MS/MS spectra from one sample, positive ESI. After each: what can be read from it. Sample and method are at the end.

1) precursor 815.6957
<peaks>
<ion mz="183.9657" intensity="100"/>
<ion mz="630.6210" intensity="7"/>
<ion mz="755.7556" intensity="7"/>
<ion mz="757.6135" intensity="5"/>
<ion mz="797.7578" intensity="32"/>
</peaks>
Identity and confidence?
Tentative composition C47H96N2O6P+. Observed at 87.5 min.

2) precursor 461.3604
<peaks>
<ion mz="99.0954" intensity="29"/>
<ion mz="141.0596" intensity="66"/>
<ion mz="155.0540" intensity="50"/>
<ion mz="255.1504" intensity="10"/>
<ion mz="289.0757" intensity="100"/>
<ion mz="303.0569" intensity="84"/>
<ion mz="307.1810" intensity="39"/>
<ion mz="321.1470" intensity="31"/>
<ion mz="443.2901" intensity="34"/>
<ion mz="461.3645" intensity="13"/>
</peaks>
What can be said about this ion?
Ion formula C29H49O4+; adduct and structure open. A better scan would help confirm this. Some main peaks are unassigned, so the spectrum may be mixed. Observed at 88.5 min.

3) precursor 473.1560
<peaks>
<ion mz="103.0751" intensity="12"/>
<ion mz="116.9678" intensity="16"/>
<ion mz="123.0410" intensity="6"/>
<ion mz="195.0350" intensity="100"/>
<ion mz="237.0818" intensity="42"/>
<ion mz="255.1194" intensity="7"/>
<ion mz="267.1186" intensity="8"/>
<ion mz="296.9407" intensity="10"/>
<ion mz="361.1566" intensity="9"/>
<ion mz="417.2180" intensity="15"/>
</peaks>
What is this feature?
Fragments with one fitting formula: 103.0751 C5H11O2+. No confident formula. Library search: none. Observed at 86.8 min.

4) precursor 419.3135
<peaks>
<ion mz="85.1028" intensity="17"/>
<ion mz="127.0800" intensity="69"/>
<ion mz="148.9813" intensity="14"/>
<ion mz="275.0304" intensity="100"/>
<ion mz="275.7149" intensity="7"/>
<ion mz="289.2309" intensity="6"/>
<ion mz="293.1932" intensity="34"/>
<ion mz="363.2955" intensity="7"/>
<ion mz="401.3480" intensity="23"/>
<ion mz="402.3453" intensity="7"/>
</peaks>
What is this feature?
Tentative composition C26H43O4+. A better scan would help confirm this. Some main peaks are unassigned, so the spectrum may be mixed. Observed at 88.0 min.

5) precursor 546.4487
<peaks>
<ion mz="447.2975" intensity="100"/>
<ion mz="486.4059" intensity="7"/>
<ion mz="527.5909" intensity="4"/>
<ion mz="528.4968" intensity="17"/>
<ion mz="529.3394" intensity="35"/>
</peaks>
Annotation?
Tentative composition C34H60NO4+. A better scan would help confirm this. Some main peaks are unassigned, so the spectrum may be mixed. Observed at 88.5 min.

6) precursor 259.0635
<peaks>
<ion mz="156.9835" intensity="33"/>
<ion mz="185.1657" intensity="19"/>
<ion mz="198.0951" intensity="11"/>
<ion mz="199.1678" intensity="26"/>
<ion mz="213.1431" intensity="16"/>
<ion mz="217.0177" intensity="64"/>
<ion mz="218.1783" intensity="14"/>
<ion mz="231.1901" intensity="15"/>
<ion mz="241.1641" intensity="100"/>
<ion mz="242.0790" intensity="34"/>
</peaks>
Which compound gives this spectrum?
Neutral losses: C3H6 to 217.0177. No confident formula. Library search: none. Observed at 87.8 min.

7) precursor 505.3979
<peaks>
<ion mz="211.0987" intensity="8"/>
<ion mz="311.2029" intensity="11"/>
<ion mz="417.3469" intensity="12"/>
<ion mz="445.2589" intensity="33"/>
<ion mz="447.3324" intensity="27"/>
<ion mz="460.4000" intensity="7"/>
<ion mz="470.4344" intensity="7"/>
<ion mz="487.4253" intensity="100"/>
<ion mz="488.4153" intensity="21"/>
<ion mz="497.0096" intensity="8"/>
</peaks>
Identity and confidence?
Tentative composition C30H53N2O4+. A better scan would help confirm this. Some main peaks are unassigned, so the spectrum may be mixed. Observed at 88.8 min.

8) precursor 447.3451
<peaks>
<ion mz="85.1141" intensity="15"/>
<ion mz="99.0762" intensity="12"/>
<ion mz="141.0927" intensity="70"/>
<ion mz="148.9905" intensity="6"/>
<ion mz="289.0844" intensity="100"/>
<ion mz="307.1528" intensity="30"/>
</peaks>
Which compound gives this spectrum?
Tentative composition C28H47O4+. A better scan would help confirm this. Some main peaks are unassigned, so the spectrum may be mixed. Observed at 87.5 min.

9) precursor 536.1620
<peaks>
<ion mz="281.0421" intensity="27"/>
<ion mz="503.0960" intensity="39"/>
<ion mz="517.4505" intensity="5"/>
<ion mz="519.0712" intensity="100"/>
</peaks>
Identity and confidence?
Likely siloxane background ion. A better scan would help confirm this. Observed at 88.1 min.

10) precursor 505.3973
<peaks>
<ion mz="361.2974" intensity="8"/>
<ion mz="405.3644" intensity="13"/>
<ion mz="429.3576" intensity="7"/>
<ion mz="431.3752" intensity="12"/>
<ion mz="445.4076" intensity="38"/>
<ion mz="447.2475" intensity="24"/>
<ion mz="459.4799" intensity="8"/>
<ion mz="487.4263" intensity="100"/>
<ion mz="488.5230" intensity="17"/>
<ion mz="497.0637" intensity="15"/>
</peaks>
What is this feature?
Tentative composition C30H53N2O4+. A better scan would help confirm this. Some main peaks are unassigned, so the spectrum may be mixed. Observed at 87.8 min.

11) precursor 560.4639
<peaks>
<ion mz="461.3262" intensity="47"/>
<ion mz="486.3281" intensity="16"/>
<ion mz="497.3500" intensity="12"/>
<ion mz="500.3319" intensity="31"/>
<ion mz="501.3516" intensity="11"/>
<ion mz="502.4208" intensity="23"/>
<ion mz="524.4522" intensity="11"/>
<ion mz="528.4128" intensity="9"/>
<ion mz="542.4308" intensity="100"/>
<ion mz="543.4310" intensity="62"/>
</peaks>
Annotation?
Ion formula C35H62NO4+; adduct and structure open. A better scan would help confirm this. Observed at 88.6 min.

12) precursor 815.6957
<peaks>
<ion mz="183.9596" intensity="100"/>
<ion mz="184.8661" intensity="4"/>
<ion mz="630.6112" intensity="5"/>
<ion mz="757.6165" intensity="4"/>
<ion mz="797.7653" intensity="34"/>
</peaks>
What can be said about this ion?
Tentative composition C47H96N2O6P+. A better scan would help confirm this. Some main peaks are unassigned, so the spectrum may be mixed. Observed at 86.4 min.

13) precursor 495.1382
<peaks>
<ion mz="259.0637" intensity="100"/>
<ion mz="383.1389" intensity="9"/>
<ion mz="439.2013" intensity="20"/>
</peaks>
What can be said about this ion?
Tentative formulas, best first: C20H28N2NaO9S+, score 0.19. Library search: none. Observed at 88.4 min.

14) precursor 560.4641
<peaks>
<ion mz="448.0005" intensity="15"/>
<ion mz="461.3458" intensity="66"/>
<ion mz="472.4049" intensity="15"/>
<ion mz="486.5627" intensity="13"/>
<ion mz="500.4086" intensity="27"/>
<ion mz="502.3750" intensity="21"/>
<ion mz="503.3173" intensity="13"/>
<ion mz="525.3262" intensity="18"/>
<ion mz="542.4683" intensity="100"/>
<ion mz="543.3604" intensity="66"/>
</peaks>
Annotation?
Tentative composition C35H62NO4+. A better scan would help confirm this. Some main peaks are unassigned, so the spectrum may be mixed. Observed at 86.6 min.

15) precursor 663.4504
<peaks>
<ion mz="427.0611" intensity="5"/>
<ion mz="439.2013" intensity="14" ann="C26H32O4P+"/>
<ion mz="495.2636" intensity="100" ann="C30H40O4P+"/>
<ion mz="551.3257" intensity="63" ann="C34H48O4P+"/>
<ion mz="607.3882" intensity="15" ann="C38H56O4P+ (C4H8 lost)"/>
</peaks>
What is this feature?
Likely Tris(2,4-di-tert-butylphenyl)phosphate, CC(C)(C)c1ccc(OP(=O)(Oc2ccc(C(C)(C)C)cc2C(C)(C)C)Oc2ccc(C(C)(C)C)cc2C(C)(C)C)c(C(C)(C)C)c1 (C42H63O4P, [M+H]+). Likely class: Organic phosphoric acids and derivatives. Observed at 87.5 min.
Structure candidates for C42H63O4P [M+H]+, most likely first: 80% Tris(2,4-di-tert-butylphenyl)phosphate, CC(C)(C)c1ccc(OP(=O)(Oc2ccc(C(C)(C)C)cc2C(C)(C)C)Oc2ccc(C(C)(C)C)cc2C(C)(C)C)c(C(C)(C)C)c1; 4% tris(3,5-ditert-butylphenyl) phosphate, CC(C)(C)c1cc(OP(=O)(Oc2cc(C(C)(C)C)cc(C(C)(C)C)c2)Oc2cc(C(C)(C)C)cc(C(C)(C)C)c2)cc(C(C)(C)C)c1; 16% not listed

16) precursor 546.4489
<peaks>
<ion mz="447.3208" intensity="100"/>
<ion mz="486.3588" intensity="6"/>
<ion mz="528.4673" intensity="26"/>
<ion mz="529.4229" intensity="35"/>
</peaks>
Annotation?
Tentative composition C34H60NO4+. Some main peaks are unassigned, so the spectrum may be mixed. Observed at 87.4 min.

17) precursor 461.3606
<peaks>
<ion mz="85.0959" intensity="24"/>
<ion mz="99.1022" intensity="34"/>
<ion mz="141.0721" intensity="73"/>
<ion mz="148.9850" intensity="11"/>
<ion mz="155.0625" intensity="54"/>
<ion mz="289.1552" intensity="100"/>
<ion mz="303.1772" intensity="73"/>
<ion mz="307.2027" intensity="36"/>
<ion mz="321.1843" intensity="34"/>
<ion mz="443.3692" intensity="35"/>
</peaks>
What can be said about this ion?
Ion formula C29H49O4+; adduct and structure open. A better scan would help confirm this. Some main peaks are unassigned, so the spectrum may be mixed. Observed at 86.4 min.

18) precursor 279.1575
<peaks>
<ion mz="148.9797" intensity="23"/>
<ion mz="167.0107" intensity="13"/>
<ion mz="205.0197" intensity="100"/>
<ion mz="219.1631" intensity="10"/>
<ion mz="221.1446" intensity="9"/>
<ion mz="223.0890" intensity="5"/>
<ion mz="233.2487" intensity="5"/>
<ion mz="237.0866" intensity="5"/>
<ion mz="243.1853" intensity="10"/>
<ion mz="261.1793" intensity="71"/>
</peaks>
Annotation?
Tentative composition C16H23O4+. A better scan would help confirm this. Some main peaks are unassigned, so the spectrum may be mixed. Observed at 88.7 min.

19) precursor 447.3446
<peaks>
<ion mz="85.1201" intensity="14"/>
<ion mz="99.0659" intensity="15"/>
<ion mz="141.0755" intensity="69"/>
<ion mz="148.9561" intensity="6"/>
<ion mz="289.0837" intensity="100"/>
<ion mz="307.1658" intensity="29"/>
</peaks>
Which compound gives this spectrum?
Tentative composition C28H47O4+. A better scan would help confirm this. Some main peaks are unassigned, so the spectrum may be mixed. Observed at 86.5 min.

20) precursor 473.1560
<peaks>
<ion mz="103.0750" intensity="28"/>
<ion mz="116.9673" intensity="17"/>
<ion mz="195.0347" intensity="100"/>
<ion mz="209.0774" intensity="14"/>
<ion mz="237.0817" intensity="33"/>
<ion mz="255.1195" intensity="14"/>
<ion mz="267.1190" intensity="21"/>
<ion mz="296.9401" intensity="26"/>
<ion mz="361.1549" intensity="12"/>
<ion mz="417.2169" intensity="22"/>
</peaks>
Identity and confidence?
Fragments with one fitting formula: 103.0750 C5H11O2+. No confident formula. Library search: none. Observed at 87.9 min.

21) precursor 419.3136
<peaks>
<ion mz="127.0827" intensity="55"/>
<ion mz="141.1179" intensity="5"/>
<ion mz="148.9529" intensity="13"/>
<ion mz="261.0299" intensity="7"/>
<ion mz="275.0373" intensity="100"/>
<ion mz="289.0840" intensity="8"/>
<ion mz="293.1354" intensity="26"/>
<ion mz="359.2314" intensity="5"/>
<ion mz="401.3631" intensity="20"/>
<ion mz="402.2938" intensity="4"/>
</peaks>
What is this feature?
Tentative composition C26H43O4+. A better scan would help confirm this. Some main peaks are unassigned, so the spectrum may be mixed. Observed at 86.9 min.

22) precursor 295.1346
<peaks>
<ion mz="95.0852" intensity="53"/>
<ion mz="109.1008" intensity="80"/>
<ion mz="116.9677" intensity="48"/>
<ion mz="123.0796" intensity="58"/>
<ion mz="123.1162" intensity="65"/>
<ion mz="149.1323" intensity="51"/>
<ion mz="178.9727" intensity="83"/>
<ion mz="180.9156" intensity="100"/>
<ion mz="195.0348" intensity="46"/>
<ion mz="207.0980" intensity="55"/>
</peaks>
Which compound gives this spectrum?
Likely siloxane background ion. A better scan would help confirm this. Observed at 86.8 min.

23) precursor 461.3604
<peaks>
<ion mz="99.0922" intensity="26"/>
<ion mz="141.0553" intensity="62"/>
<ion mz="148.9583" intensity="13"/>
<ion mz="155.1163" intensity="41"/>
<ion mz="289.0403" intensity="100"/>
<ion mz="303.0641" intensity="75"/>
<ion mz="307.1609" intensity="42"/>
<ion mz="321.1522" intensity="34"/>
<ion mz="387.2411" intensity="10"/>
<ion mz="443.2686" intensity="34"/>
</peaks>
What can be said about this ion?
Tentative composition C29H49O4+. A better scan would help confirm this. Some main peaks are unassigned, so the spectrum may be mixed. Observed at 87.5 min.

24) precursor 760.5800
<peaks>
<ion mz="184.0150" intensity="100" ann="C7H7NO3P+"/>
<ion mz="281.0515" intensity="10"/>
<ion mz="282.0746" intensity="6"/>
<ion mz="282.9890" intensity="5"/>
<ion mz="504.1772" intensity="5"/>
<ion mz="505.2243" intensity="9"/>
<ion mz="700.6436" intensity="7"/>
<ion mz="741.9692" intensity="6"/>
<ion mz="742.7729" intensity="17"/>
<ion mz="743.6771" intensity="8"/>
</peaks>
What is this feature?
Probably PC 34:1, C42H82NO8P, as [M+H]+. Observed at 88.4 min.

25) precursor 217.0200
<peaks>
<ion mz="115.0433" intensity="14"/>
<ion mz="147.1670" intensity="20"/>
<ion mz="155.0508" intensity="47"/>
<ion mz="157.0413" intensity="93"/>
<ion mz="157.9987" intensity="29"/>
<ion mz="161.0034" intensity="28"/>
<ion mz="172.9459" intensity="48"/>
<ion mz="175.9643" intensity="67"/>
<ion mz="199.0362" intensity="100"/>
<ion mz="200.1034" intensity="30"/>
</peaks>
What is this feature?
No confident formula. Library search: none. Observed at 88.2 min.

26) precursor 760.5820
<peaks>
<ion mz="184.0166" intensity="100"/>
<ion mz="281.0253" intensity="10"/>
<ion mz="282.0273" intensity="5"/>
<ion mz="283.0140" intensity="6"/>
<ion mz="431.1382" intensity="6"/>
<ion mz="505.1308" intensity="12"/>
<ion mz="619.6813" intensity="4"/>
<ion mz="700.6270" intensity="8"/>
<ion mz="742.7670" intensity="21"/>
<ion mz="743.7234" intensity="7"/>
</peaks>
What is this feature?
Tentative composition C42H83NO8P+. A better scan would help confirm this. Observed at 87.2 min.

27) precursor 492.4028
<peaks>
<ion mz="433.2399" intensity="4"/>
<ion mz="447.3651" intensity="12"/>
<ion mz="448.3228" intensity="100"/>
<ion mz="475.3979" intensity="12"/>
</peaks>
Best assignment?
Tentative composition C30H54NO4+. A better scan would help confirm this. Some main peaks are unassigned, so the spectrum may be mixed. Observed at 88.9 min.

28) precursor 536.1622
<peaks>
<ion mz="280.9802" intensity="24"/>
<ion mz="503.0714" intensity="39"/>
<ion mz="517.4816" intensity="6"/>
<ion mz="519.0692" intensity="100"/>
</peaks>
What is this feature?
Likely siloxane background ion. A better scan would help confirm this. Observed at 87.1 min.

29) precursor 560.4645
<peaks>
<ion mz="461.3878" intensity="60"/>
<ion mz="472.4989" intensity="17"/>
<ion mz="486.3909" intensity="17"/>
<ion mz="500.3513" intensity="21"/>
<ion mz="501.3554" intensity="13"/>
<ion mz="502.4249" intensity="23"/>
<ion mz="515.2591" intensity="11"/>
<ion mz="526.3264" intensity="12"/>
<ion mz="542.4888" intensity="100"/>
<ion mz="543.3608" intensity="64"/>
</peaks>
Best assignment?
Tentative composition C35H62NO4+. A better scan would help confirm this. Some main peaks are unassigned, so the spectrum may be mixed. Observed at 87.6 min.

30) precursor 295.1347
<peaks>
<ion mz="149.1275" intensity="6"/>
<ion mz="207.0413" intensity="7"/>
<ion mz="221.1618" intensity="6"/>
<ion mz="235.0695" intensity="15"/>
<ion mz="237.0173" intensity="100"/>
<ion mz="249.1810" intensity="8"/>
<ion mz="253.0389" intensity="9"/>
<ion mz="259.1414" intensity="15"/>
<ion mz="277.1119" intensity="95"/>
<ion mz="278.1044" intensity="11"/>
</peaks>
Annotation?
Likely siloxane background ion. A better scan would help confirm this. Observed at 87.9 min.

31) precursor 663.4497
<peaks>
<ion mz="439.2014" intensity="13" ann="C26H32O4P+"/>
<ion mz="495.2637" intensity="100" ann="C30H40O4P+"/>
<ion mz="551.3260" intensity="61" ann="C34H48O4P+"/>
<ion mz="607.3885" intensity="15" ann="C38H56O4P+ (C4H8 lost)"/>
</peaks>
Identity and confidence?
Likely Tris(2,4-di-tert-butylphenyl)phosphate, CC(C)(C)c1ccc(OP(=O)(Oc2ccc(C(C)(C)C)cc2C(C)(C)C)Oc2ccc(C(C)(C)C)cc2C(C)(C)C)c(C(C)(C)C)c1 (C42H63O4P, [M+H]+). Likely class: Organic phosphoric acids and derivatives. Observed at 86.5 min.
Structure candidates for C42H63O4P [M+H]+, most likely first: 80% Tris(2,4-di-tert-butylphenyl)phosphate, CC(C)(C)c1ccc(OP(=O)(Oc2ccc(C(C)(C)C)cc2C(C)(C)C)Oc2ccc(C(C)(C)C)cc2C(C)(C)C)c(C(C)(C)C)c1; 4% tris(3,5-ditert-butylphenyl) phosphate, CC(C)(C)c1cc(OP(=O)(Oc2cc(C(C)(C)C)cc(C(C)(C)C)c2)Oc2cc(C(C)(C)C)cc(C(C)(C)C)c2)cc(C(C)(C)C)c1; 16% not listed

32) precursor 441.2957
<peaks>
<ion mz="101.0593" intensity="6" ann="C5H9O2+"/>
<ion mz="111.0434" intensity="6" ann="C6H7O2+"/>
<ion mz="123.0410" intensity="12" ann="C5H8NaO2+"/>
<ion mz="181.0823" intensity="7" ann="C8H14NaO3+"/>
<ion mz="195.0975" intensity="6" ann="C9H16NaO3+"/>
<ion mz="267.1178" intensity="5"/>
<ion mz="309.1656" intensity="8"/>
<ion mz="315.1556" intensity="18" ann="C17H24NaO4+"/>
<ion mz="328.0799" intensity="8"/>
<ion mz="441.2948" intensity="100" ann="C26H42NaO4+ precursor"/>
</peaks>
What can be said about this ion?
Tentative composition C26H42NaO4+. Likely class: Benzene and substituted derivatives. Observed at 88.3 min.
Structure candidates for C26H42O4 [M+Na]+, most likely first: 28% Diisononyl phthalate, CC(C)CCCCCCOC(=O)c1ccccc1C(=O)OCCCCCCC(C)C; 5% Bis(3,5,5-trimethylhexyl) phthalate, CC(CCOC(=O)c1ccccc1C(=O)OCCC(C)CC(C)(C)C)CC(C)(C)C; 67% not listed

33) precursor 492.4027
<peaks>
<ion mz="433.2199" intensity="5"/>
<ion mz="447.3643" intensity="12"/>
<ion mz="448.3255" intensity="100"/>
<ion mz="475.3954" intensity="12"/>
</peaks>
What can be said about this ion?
Tentative composition C30H54NO4+. A better scan would help confirm this. Some main peaks are unassigned, so the spectrum may be mixed. Observed at 87.3 min.

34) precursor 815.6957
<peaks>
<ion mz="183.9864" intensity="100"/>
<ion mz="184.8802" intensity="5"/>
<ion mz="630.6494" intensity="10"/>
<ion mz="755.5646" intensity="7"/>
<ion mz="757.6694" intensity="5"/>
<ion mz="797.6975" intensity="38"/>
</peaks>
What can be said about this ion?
Tentative composition C47H96N2O6P+. Observed at 88.5 min.

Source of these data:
Species: Mus musculus
MS platform: LTQ Orbitrap Velos
Time: 4 days
Method: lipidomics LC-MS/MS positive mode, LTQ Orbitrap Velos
Material: lung
Title: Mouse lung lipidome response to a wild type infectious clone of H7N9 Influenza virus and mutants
Tags: omics, lipidomics, H7N9
Accession: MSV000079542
